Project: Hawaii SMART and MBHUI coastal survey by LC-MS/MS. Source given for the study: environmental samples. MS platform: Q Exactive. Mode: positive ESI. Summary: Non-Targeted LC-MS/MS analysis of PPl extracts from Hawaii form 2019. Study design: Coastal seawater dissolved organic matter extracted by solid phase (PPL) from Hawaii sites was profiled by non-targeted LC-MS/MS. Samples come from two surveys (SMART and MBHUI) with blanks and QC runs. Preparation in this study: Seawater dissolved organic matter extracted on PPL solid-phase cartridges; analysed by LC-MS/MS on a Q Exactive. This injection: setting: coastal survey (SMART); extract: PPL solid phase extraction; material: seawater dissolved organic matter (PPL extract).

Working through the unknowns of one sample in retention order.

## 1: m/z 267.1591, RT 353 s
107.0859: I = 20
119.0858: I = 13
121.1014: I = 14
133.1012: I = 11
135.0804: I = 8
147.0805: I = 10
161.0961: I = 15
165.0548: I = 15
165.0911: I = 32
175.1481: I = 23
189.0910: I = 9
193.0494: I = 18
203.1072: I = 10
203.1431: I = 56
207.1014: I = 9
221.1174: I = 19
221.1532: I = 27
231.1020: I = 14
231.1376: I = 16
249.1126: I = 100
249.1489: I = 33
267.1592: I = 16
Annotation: The ion is C15H23O4+. Estimated probability 1.00.
Peak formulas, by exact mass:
  107.0859 C8H11+
  119.0858 C9H11+
  121.1014 C9H13+
  133.1012 C10H13+
  135.0804 C9H11O+
  147.0805 C10H11O+
  161.0961 C11H13O+
  165.0548 C9H9O3+
  165.0911 C10H13O2+
  175.1481 C13H19+ (loss of C2H4O4)
  189.0910 C12H13O2+ (loss of C3H10O2)
  203.1072 C13H15O2+ (loss of C2H8O2)
  203.1431 C14H19O+ (loss of CH2O2 + H2O)
  207.1014 C12H15O3+ (loss of C3H8O)
  221.1174 C13H17O3+ (loss of C2H6O)
  221.1532 C14H21O2+ (loss of CH2O2)
  231.1376 C15H19O2+ (loss of 2 H2O)
  249.1489 C15H21O3+ (loss of H2O)
  267.1592 C15H23O4+ precursor

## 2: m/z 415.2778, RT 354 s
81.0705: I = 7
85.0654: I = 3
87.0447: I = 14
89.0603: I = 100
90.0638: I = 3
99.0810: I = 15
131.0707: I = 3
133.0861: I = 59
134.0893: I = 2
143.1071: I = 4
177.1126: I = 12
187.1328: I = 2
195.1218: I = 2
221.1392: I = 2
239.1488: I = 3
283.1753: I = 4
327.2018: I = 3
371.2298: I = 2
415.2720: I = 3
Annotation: By mass alone: 133.0861 C6H13O3+, 99.0810 C6H11O+, 89.0603 C4H9O2+, 87.0447 C4H7O2+, 81.0705 C6H9+. Formula: undetermined. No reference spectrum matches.

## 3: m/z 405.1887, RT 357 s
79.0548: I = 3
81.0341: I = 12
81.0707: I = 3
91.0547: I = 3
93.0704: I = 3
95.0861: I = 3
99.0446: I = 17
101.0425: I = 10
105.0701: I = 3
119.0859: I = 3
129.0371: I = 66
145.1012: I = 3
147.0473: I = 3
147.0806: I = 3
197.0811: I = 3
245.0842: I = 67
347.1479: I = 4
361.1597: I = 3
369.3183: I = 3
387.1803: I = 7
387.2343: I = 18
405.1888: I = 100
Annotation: The ion is C20H30NaO7+. Another ion of the same compound would help confirm this.

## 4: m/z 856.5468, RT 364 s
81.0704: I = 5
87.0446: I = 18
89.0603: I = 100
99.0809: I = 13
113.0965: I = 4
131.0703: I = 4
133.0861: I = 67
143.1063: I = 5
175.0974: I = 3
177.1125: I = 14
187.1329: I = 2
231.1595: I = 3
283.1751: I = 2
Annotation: Ion formula probably C38H82NO19+. Class: Organooxygen compounds. Estimated probability 0.66.
Ranked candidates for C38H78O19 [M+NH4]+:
  CCC(CO)(COCCOCCOCCOCCOCCOCCOCCOCCO)COCCOCCOCCOCCOCCOCCOCCOCCO (in silico), p=8%
  OCCOCCOCCOCCOCCOCCOCCOCCOCCCCOCCOCCOCCOCCOCCOCCOCCOCCOCCO, p=4%
  other, p=88%
Peak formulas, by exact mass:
  81.0704 C6H9+
  87.0446 C4H7O2+
  89.0603 C4H9O2+
  99.0809 C6H11O+
  113.0965 C7H13O+
  131.0703 C6H11O3+
  133.0861 C6H13O3+
  143.1063 C8H15O2+
  177.1125 C8H17O4+

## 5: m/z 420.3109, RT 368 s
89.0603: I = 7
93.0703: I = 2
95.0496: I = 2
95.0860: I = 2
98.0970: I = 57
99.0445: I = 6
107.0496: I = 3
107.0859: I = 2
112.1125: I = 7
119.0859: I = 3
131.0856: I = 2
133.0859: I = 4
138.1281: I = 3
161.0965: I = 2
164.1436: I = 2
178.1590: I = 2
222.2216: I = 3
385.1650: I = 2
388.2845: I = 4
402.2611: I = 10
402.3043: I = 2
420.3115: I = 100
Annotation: Ion C25H42NO4+, likely [M+H]+ of C25H41NO4; structure open. Estimated probability 0.87.
Peak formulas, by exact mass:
  98.0970 C6H12N+
  99.0445 C5H7O2+
  107.0496 C7H7O+
  112.1125 C7H14N+
  119.0859 C9H11+
  138.1281 C9H16N+
  222.2216 C15H28N+
  388.2845 C24H38NO3+ (loss of CH4O)
  420.3115 C25H42NO4+ precursor

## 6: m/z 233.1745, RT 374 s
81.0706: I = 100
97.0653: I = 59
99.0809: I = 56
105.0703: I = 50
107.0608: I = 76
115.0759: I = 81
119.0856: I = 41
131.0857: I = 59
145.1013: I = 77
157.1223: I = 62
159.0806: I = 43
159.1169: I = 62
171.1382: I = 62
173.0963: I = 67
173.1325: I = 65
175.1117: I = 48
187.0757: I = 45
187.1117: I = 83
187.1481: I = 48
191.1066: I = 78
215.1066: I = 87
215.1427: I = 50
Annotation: The ion is C12H25O4+. This scan alone may not settle the call.

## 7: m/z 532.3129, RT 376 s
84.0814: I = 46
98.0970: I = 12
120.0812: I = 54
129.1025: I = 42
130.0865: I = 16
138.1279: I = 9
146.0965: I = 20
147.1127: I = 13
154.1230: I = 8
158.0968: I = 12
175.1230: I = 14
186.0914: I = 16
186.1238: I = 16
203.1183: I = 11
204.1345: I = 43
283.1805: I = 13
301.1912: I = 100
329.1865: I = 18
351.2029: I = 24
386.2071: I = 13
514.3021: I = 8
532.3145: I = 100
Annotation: Ion C27H42N5O6+, likely [M+H]+ of C27H41N5O6; structure open. Estimated probability 0.81.
Peak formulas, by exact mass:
  84.0814 C5H10N+
  98.0970 C6H12N+
  120.0812 C8H10N+
  129.1025 C6H13N2O+
  130.0865 C6H12NO2+
  138.1279 C9H16N+
  146.0965 C10H12N+
  147.1127 C6H15N2O2+
  154.1230 C9H16NO+
  158.0968 C11H12N+
  175.1230 C11H15N2+
  186.0914 C12H12NO+
  186.1238 C8H16N3O2+
  203.1183 C12H15N2O+
  204.1345 C8H18N3O3+
  283.1805 C18H23N2O+
  301.1912 C18H25N2O2+
  329.1865 C19H25N2O3+
  351.2029 C17H27N4O4+
  532.3145 C27H42N5O6+ precursor

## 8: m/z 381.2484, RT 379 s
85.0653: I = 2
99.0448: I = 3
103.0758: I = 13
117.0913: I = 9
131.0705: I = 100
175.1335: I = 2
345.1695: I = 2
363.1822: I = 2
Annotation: Ion formula probably C18H37O8+. Estimated probability 0.59.
Peak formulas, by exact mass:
  103.0758 C5H11O2+
  117.0913 C6H13O2+
  131.0705 C6H11O3+

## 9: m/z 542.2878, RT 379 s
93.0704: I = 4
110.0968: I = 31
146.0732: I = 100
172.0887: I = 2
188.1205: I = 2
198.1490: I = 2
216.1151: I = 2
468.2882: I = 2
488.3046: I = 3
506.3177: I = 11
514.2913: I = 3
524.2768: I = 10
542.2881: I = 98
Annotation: By mass alone: 110.0968 C7H12N+. Formula: undetermined. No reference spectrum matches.

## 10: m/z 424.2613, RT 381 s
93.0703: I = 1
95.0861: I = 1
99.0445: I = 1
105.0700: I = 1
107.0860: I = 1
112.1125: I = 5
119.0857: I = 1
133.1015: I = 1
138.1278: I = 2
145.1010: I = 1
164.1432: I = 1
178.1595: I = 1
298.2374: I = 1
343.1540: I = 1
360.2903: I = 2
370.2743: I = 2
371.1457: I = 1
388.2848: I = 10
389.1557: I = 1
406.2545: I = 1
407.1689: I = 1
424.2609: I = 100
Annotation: Precursor loses HCl to 388.2848. By mass alone: 138.1278 C9H16N+, 133.1015 C10H13+, 119.0857 C9H11+, 112.1125 C7H14N+, 107.0860 C8H11+, 105.0700 C8H9+, 99.0445 C5H7O2+, 95.0861 C7H11+, 93.0703 C7H9+. Tentative formulas, best first: C24H39ClNO3+ (score 0.19, explains 68%). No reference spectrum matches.

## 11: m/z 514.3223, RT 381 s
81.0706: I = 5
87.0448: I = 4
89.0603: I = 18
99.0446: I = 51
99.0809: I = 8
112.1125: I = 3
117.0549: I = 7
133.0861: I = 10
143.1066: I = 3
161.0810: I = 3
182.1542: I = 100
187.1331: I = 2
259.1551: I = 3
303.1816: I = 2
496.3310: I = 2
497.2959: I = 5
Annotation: The ion is C23H48NO11+. This scan alone may not settle the call. Estimated probability 0.96.
Peak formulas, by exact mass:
  81.0706 C6H9+
  87.0448 C4H7O2+
  89.0603 C4H9O2+
  99.0446 C5H7O2+
  99.0809 C6H11O+
  117.0549 C5H9O3+
  133.0861 C6H13O3+
  182.1542 C11H20NO+
  497.2959 C23H45O11+ (loss of NH3)

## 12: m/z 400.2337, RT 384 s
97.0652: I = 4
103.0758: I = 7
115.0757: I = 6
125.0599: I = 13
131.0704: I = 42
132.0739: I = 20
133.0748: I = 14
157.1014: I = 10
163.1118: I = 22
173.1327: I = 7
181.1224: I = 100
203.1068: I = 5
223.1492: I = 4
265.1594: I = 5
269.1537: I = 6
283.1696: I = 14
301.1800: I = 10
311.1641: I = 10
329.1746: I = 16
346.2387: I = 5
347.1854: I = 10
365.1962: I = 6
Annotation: Ion formula probably C20H34NO7+. This scan alone may not settle the call. Estimated probability 0.72.
Peak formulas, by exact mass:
  97.0652 C6H9O+
  103.0758 C5H11O2+
  115.0757 C6H11O2+
  125.0599 C7H9O2+
  131.0704 C6H11O3+
  157.1014 C12H13+
  163.1118 C11H15O+
  173.1327 C13H17+
  181.1224 C11H17O2+
  203.1068 C13H15O2+
  223.1492 C17H19+
  265.1594 C19H21O+
  269.1537 C18H21O2+
  283.1696 C19H23O2+
  301.1800 C19H25O3+ (loss of CH9NO4)
  311.1641 C20H23O3+ (loss of H11NO4)
  347.1854 C20H27O5+ (loss of 2 H2O + NH3)
  365.1962 C20H29O6+ (loss of H2O + NH3)

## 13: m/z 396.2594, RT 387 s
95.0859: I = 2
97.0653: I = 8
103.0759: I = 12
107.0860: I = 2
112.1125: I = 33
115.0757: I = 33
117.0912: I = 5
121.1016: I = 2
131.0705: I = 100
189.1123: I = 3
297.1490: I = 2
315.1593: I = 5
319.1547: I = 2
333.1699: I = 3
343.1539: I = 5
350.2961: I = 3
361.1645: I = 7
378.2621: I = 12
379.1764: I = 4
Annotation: Ion formula probably C18H38NO8+. Estimated probability 0.65.
Peak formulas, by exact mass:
  97.0653 C6H9O+
  103.0759 C5H11O2+
  115.0757 C6H11O2+
  117.0912 C6H13O2+
  131.0705 C6H11O3+

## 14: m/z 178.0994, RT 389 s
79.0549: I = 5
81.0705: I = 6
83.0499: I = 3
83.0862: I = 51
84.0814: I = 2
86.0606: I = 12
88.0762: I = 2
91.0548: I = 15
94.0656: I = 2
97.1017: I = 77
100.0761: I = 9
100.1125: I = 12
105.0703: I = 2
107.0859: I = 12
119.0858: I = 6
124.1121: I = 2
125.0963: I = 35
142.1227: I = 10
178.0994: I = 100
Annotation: Tentatively 8-chlorooctanamide, NC(=O)CCCCCCCCl (C8H16ClNO, [M+H]+). Class: Fatty Acyls. Estimated probability 0.64.
Ranked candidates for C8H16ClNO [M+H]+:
  8-chlorooctanamide, NC(=O)CCCCCCCCl, p=64%
  other, p=36%
Peak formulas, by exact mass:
  79.0549 C6H7+ (loss of C2H10ClNO)
  81.0705 C6H9+ (loss of C2H8ClNO)
  83.0862 C6H11+ (loss of C2H6ClNO)
  86.0606 C4H8NO+ (loss of C4H9Cl)
  97.1017 C7H13+ (loss of CH4ClNO)
  100.0761 C5H10NO+ (loss of C3H7Cl)
  100.1125 C6H14N+ (loss of C2H3ClO)
  142.1227 C8H16NO+ (loss of HCl)
  178.0994 C8H17ClNO+ precursor

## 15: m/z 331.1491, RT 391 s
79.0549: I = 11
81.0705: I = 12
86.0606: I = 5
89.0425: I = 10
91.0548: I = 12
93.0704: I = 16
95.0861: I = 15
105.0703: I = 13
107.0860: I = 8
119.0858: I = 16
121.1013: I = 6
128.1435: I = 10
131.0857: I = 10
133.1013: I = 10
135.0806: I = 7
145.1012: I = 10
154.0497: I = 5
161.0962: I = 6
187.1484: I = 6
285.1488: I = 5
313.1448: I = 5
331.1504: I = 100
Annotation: By mass alone: 161.0962 C11H13O+, 145.1012 C11H13+, 135.0806 C9H11O+, 133.1013 C10H13+, 131.0857 C10H11+, 128.1435 C8H18N+, 121.1013 C9H13+, 119.0858 C9H11+, 107.0860 C8H11+, 105.0703 C8H9+, 95.0861 C7H11+, 93.0704 C7H9+, 91.0548 C7H7+, 86.0606 C4H8NO+, 81.0705 C6H9+, 79.0549 C6H7+. Tentative formulas, best first: C14H23N2O7+ (score 0.11, explains 83%). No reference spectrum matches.
